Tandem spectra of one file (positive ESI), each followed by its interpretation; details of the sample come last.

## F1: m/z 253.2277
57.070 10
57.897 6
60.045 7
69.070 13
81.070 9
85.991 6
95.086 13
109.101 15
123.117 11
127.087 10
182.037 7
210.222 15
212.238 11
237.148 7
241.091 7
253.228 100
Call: Fragments: 210.222 C14H28N+, 109.101 C8H13+. Tentative composition C15H29N2O+. Estimated probability 0.81. Eluted at 305 s.
Chance of each structure: CC1(C)C2CCC(C2)C1(C)NC(=O)C[N+](C)(C)C as [M]+: 0.09; 2-diazopentadecan-3-one, CCCCCCCCCCCCC(=O)C(C)=[N+]=[N-] as [M+H]+: 0.04; other: 0.87

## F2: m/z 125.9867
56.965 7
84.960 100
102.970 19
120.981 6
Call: Likely calcium adduct ion: CaC3H4NO2+. Estimated probability 0.65. Eluted at 311 s.

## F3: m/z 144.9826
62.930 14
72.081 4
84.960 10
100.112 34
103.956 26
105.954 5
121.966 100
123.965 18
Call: Reads as inorganic or metal-containing ion. Estimated probability 0.80. Eluted at 303 s.

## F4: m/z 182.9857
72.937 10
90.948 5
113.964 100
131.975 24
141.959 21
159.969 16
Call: Reads as inorganic or metal-containing ion. Estimated probability 0.80. Eluted at 305 s.

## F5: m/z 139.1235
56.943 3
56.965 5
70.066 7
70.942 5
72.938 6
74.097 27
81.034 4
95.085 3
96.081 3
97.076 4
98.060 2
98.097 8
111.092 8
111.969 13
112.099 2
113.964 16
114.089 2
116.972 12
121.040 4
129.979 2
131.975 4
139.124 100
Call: Tentative composition C8H15N2+. This spectrum alone may not be enough to confirm it. Eluted at 277 s.

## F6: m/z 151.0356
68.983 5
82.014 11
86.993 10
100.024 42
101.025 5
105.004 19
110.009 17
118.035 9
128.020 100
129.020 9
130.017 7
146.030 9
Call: Likely magnesium adduct ion: MgC5H7N2O2+. Estimated probability 0.79. Eluted at 306 s.

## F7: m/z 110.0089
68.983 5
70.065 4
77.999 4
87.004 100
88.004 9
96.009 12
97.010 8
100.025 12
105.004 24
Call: Likely magnesium adduct ion: MgC3H4NO2+. Estimated probability 0.94. Eluted at 279 s.

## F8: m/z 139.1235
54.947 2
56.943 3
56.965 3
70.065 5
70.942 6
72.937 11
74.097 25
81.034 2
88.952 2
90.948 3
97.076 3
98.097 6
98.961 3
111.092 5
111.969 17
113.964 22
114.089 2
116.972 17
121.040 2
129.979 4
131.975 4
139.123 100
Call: Tentative composition C8H15N2+. This spectrum alone may not be enough to confirm it. Eluted at 309 s.

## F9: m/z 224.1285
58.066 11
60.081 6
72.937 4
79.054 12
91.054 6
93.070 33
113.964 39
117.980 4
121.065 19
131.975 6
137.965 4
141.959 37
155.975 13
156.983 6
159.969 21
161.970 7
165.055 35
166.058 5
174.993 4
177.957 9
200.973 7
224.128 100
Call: Ion formula C12H18NO3+; adduct and structure open. Eluted at 306 s.

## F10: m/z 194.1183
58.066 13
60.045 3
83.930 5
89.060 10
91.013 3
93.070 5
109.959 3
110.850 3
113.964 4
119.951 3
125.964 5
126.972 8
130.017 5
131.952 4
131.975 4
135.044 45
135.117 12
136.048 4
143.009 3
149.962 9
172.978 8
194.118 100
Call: Fragments: 135.117 C10H15+, 135.044 C8H7O2+, 93.070 C7H9+, 60.045 C2H6NO+, 58.066 C3H8N+. Tentative composition C11H16NO2+. Estimated probability 0.66. Eluted at 298 s.
Chance of each structure for C11H16NO2 [M]+: (3-carboxyphenyl)methyl-trimethylazanium, C[N+](C)(C)Cc1cccc(C(=O)O)c1: 0.47; (4-carboxyphenyl)methyl-trimethylazanium, C[N+](C)(C)Cc1ccc(C(=O)O)cc1: 0.05; other: 0.48

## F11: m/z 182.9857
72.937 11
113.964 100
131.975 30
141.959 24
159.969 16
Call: Reads as inorganic or metal-containing ion. Estimated probability 0.80. Eluted at 285 s.

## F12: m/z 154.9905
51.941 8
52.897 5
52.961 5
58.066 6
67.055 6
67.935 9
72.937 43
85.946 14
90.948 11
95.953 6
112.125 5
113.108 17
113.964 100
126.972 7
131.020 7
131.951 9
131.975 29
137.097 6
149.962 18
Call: Reads as inorganic or metal-containing ion. Estimated probability 0.80. Eluted at 297 s.

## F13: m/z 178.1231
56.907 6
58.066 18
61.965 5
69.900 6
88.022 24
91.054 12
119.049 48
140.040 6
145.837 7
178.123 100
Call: Ion formula C11H16NO+; adduct and structure open. This scan alone may not settle the call. Estimated probability 0.98. Eluted at 281 s.
Chance of each structure for C11H16NO [M]+: trimethyl(phenacyl)azanium, C[N+](C)(C)CC(=O)c1ccccc1: 0.35; (2-formylphenyl)methyl-trimethylazanium, C[N+](C)(C)Cc1ccccc1C=O: 0.21; (3-formylphenyl)methyl-trimethylazanium, C[N+](C)(C)Cc1cccc(C=O)c1: 0.06; [(E)-2-(4-hydroxyphenyl)ethenyl]-trimethylazanium, C[N+](C)(C)C=Cc1ccc(O)cc1: 0.05; (4-formylphenyl)methyl-trimethylazanium, C[N+](C)(C)Cc1ccc(C=O)cc1: 0.03; other: 0.30

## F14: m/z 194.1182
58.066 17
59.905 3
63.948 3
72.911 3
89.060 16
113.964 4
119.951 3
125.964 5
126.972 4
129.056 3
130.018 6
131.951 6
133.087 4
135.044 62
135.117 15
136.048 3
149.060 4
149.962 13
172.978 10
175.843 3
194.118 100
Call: Tentative composition C11H16NO2+. Estimated probability 0.66. Eluted at 288 s.
Chance of each structure for C11H16NO2 [M]+: (3-carboxyphenyl)methyl-trimethylazanium, C[N+](C)(C)Cc1cccc(C(=O)O)c1: 0.47; (4-carboxyphenyl)methyl-trimethylazanium, C[N+](C)(C)Cc1ccc(C(=O)O)cc1: 0.05; other: 0.48

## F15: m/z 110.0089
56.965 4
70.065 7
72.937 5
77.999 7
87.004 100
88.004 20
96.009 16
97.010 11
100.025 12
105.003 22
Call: Likely magnesium adduct ion: MgC3H4NO2+. Estimated probability 0.94. Eluted at 292 s.

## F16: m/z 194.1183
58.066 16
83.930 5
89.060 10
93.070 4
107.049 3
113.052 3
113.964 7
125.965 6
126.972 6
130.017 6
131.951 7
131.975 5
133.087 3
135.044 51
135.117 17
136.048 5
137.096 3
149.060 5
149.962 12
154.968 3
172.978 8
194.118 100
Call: C11H16NO2+; most likely C11H15NO2 as [M+H]+. No structure assigned. This scan alone may not settle the call. Estimated probability 0.75. Eluted at 309 s.

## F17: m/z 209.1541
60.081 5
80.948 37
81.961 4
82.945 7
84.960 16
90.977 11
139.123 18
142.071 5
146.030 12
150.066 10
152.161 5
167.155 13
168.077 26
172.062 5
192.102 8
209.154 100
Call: Low-mass fragments fit 167.155 C10H19N2+, 139.123 C8H15N2+, 60.081 C3H10N+. Eluted at 296 s.

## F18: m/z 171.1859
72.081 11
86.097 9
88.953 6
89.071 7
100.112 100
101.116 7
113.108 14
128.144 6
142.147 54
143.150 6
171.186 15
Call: C10H23N2+; most likely C10H22N2 as [M+H]+. No structure assigned. Estimated probability 0.89. Eluted at 276 s.
Chance of each structure for C10H22N2 [M+H]+: N,N,N',N'-tetraethylethene-1,2-diamine, CCN(C=CN(CC)CC)CC: 0.17; other: 0.83

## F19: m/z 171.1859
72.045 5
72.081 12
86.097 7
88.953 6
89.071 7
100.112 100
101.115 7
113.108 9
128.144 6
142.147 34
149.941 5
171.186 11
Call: C10H23N2+; most likely C10H22N2 as [M+H]+. No structure assigned. Estimated probability 0.89. Eluted at 307 s.
Chance of each structure for C10H22N2 [M+H]+: N,N,N',N'-tetraethylethene-1,2-diamine, CCN(C=CN(CC)CC)CC: 0.17; other: 0.83

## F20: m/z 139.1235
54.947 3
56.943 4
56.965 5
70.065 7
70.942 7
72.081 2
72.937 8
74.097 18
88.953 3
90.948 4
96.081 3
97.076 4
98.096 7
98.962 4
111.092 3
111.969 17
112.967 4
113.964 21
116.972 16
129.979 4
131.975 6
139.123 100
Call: Tentative composition C8H15N2+. This spectrum alone may not be enough to confirm it. Eluted at 298 s.

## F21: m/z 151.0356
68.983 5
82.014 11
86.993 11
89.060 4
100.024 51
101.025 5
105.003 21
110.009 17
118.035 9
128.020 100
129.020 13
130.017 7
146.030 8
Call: Likely magnesium adduct ion: MgC5H7N2O2+. Estimated probability 0.79. Eluted at 286 s.

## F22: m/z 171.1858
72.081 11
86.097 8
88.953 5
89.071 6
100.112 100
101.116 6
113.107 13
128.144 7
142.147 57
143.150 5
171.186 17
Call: Main product ions: 113.107 C6H13N2+, 100.112 C6H14N+, 72.081 C4H10N+. C10H23N2+; most likely C10H22N2 as [M+H]+. No structure assigned. Estimated probability 0.89. Eluted at 287 s.
Chance of each structure for C10H22N2 [M+H]+: N,N,N',N'-tetraethylethene-1,2-diamine, CCN(C=CN(CC)CC)CC: 0.17; other: 0.83

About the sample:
Run details: a blank or control run
